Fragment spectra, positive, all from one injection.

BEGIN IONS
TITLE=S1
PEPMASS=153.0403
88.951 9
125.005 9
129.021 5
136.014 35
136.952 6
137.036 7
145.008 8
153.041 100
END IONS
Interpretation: [M+H]+ of C5H4N4O2; best candidate, uncertain: Oxypurinol, O=c1nc2[nH][nH]cc-2c(=O)[nH]1. Eluted at 50 s.

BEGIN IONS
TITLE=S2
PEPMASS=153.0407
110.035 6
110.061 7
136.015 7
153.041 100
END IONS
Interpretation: The ion is C5H5N4O2+. Eluted at 51 s.

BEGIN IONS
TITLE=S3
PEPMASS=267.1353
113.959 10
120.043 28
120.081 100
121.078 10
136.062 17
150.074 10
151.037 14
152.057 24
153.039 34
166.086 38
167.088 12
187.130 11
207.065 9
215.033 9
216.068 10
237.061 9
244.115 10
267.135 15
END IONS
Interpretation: Precursor loses C6H10O4 to 121.078. Low-mass fragments fit 120.081 C8H10N+. No confident formula. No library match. Eluted at 51 s.

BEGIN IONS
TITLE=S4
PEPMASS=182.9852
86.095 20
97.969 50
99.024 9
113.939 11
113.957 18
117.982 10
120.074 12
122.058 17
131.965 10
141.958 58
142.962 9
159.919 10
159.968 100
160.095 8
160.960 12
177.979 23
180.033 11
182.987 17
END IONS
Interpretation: Reads as inorganic or metal-containing ion. (p = 0.80). Eluted at 53 s.

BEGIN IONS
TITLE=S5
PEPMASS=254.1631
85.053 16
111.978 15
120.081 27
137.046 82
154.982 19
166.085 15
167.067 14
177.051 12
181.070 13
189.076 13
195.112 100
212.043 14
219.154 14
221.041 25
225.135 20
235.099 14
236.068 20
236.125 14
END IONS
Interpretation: Low-mass fragments fit 120.081 C8H10N+. No confident formula. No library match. Eluted at 53 s.

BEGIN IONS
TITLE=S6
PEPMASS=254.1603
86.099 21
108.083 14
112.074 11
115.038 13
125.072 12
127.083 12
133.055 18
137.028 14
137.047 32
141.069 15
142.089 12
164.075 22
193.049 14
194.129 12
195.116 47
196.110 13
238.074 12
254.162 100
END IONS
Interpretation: Ion formula probably C11H20N5O2+. A better scan would help confirm this. Eluted at 54 s.

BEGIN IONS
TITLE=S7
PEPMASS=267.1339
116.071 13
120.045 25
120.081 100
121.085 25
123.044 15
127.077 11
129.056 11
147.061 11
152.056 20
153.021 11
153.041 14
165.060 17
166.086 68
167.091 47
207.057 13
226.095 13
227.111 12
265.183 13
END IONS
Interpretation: Low-mass fragments fit 123.044 C7H7O2+, 120.081 C8H10N+, 116.071 C5H10NO2+. No confident formula. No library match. Eluted at 54 s.

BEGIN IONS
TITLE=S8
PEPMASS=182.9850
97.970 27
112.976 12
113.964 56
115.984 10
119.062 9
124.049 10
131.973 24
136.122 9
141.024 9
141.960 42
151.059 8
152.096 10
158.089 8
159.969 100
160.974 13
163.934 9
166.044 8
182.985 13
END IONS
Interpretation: Reads as inorganic or metal-containing ion. (p = 0.80). Eluted at 55 s.

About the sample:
Instrument: maXis
Preparation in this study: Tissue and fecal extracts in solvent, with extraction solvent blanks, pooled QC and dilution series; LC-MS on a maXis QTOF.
Run type: pooled QC
Dataset: CalTech murine model autism study
Repository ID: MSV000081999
